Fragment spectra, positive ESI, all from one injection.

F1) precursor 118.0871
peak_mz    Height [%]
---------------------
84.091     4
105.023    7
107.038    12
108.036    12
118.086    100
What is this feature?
Ion formula probably C5H12NO2+. Elutes at 688 s.

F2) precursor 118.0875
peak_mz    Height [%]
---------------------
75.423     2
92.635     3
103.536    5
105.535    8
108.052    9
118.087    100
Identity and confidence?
Ion formula probably C5H12NO2+. A better scan would help confirm this. Elutes at 666 s.

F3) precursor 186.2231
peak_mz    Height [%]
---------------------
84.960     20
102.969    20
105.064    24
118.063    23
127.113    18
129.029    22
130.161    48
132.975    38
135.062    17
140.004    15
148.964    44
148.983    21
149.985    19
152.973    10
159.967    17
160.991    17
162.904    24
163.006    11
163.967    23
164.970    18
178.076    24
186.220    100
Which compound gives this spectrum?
Ion formula probably C12H28N+. Some main peaks are unassigned, so the spectrum may be mixed. Elutes at 552 s.

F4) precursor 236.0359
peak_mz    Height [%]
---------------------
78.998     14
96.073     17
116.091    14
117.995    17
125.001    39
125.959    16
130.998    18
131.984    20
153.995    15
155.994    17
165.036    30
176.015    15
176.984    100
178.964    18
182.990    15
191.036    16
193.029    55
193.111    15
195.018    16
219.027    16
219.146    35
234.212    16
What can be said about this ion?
Losses from the precursor: HNCO to 193.029, C2H4O2 to 176.015. Elutes at 614 s.

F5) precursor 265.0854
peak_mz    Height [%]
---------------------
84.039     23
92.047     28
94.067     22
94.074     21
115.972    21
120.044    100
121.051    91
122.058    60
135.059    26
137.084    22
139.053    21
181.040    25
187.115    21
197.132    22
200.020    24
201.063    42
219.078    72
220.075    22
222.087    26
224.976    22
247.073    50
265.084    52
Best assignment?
Formula candidates: C12H13N2O5+ 0.72. If right, neutral C12H12N2O5, [M+H]+. Assuming C12H13N2O5+: main product ions: 247.073 C12H11N2O4+, 219.078 C11H11N2O3+, 139.053 C11H7+, 121.051 C4H9O4+, 120.044 C7H6NO+, 94.067 C6H8N+. Losses from the precursor: H2O to 247.073, CH2O2 to 219.078. Elutes at 517 s.

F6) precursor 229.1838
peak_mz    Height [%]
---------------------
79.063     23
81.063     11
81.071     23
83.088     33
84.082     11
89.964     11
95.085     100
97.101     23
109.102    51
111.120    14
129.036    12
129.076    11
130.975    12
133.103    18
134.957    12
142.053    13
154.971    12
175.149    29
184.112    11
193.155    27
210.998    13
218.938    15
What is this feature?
Losses from the precursor: 3 H2O to 175.149. Low-mass fragments fit 81.071 C6H9+. Elutes at 703 s.

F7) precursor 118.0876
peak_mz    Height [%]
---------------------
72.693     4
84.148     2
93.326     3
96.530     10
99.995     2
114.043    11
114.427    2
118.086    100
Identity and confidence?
Ion formula probably C5H12NO2+. A better scan would help confirm this. Elutes at 573 s.

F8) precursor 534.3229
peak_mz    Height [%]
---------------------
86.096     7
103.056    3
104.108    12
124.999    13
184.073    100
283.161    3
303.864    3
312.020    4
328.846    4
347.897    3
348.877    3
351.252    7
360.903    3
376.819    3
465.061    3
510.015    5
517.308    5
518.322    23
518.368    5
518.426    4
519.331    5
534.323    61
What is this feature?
Likely formula C26H48NO8P ([M+H]+, ion C26H49NO8P+). Class: Glycerophospholipids. Elutes at 738 s.
Assigned peaks: 86.096 C5H12N+ | 104.108 C5H14NO+ | 124.999 C2H6O4P+ | 184.073 C5H15NO4P+ | 351.252 C21H35O4+ (C5H14NO4P lost) | 534.323 C26H49NO8P+ precursor

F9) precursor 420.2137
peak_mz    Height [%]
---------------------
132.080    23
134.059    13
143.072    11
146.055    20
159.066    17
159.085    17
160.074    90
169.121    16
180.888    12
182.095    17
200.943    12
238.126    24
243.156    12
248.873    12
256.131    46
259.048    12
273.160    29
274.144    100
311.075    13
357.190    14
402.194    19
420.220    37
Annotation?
Unknown. Elutes at 514 s.

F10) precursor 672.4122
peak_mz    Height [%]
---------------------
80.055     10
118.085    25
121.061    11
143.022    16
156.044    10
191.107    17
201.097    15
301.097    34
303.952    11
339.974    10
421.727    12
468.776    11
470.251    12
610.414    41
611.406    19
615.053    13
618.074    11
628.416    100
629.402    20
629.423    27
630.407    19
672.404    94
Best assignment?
Losses from the precursor: HNCO to 629.402, CO2 to 628.416. Low-mass fragments fit 118.085 C5H12NO2+. Elutes at 719 s.

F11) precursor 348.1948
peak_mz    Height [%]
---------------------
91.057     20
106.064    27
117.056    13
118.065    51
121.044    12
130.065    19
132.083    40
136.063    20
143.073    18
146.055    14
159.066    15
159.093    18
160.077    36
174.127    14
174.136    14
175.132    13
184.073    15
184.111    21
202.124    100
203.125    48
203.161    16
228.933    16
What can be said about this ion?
Unassigned. Elutes at 537 s.

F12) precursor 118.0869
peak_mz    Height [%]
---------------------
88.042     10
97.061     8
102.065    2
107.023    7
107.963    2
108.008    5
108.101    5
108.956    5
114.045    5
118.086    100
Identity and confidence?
Ion formula probably C5H12NO2+. Elutes at 480 s.

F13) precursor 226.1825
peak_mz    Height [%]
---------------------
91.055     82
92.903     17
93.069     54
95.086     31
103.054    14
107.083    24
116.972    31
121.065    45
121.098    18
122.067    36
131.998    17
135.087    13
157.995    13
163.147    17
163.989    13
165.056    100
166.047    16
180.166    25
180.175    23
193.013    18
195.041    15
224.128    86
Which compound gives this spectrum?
Ion formula probably C13H24NO2+. Some main peaks are unassigned, so the spectrum may be mixed. Elutes at 645 s.

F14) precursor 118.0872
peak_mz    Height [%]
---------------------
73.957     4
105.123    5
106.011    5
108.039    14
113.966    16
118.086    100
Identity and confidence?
Ion formula probably C5H12NO2+. Elutes at 605 s.

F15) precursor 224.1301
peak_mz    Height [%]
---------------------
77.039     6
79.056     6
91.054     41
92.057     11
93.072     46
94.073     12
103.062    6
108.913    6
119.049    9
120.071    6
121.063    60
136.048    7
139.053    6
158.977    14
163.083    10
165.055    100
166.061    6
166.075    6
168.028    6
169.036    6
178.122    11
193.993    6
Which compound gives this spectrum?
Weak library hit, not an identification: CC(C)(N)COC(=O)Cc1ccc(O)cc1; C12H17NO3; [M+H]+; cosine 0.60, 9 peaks. Formula candidates: C12H18NO3+ 0.85. If right, neutral C12H17NO3, [M+H]+. Assuming C12H18NO3+: fragment formulas: 178.122 C11H16NO+, 165.055 C9H9O3+, 139.053 C11H7+, 121.063 C8H9O+, 119.049 C8H7O+, 93.072 C7H9+, 91.054 C7H7+, 77.039 C6H5+. Losses from the precursor: CH2O2 to 178.122, C3H9N to 165.055. Elutes at 678 s.

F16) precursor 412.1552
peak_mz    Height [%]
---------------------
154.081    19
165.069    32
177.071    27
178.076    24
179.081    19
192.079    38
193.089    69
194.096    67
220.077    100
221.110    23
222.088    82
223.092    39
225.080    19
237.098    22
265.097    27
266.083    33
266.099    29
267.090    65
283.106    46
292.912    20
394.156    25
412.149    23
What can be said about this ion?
Formula candidates: C21H22N3O6+ 0.15. Losses from the precursor: C5H7NO3 to 283.106. Elutes at 500 s.

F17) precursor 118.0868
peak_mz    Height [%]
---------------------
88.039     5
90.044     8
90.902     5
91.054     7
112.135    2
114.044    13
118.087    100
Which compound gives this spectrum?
Ion formula probably C5H12NO2+. Elutes at 535 s.

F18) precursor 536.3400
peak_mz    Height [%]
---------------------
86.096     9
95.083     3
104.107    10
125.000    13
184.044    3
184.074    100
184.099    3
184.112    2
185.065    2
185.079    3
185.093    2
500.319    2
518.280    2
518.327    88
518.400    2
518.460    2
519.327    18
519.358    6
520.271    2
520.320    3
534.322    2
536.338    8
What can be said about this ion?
Likely formula C26H50NO8P ([M+H]+, ion C26H51NO8P+). Class: Glycerophospholipids. Elutes at 725 s.
Assigned peaks: 86.096 C5H12N+ | 104.107 C5H14NO+ | 125.000 C2H6O4P+ | 518.327 C26H49NO7P+ (H2O lost) | 536.338 C26H51NO8P+ precursor

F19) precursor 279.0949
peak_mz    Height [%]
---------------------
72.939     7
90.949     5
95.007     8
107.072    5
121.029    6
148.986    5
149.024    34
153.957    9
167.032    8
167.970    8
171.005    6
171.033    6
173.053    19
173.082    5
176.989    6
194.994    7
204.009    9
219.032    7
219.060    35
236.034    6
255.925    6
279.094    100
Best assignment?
Ion formula probably C18H16OP+. A better scan would help confirm this. Elutes at 742 s.

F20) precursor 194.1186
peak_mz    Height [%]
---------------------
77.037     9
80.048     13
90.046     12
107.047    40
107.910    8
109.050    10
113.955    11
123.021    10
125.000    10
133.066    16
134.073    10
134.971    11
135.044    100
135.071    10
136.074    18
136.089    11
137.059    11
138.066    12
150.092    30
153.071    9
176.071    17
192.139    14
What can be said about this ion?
Likely formula C11H15NO2 ([M+H]+, ion C11H16NO2+). Elutes at 536 s.
Assigned peaks: 77.037 C6H5+ (C5H11NO2 lost) | 80.048 C5H6N+ (C6H10O2 lost) | 133.066 C9H9O+ (C2H7NO lost) | 135.044 C8H7O2+ (C3H9N lost) | 136.074 C8H10NO+ (C3H6O lost) | 137.059 C8H9O2+ (C3H7N lost) | 150.092 C9H12NO+ (C2H4O lost)

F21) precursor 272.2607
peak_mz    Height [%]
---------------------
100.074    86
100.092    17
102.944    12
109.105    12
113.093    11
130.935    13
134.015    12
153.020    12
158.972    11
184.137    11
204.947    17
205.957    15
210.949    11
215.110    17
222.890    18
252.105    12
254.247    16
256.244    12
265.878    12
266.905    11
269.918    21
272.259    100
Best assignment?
Ion formula probably C16H34NO2+. Some main peaks are unassigned, so the spectrum may be mixed. Elutes at 734 s.

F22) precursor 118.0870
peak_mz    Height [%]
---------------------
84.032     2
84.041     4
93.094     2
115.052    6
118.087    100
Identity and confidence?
Ion formula probably C5H12NO2+. Elutes at 634 s.
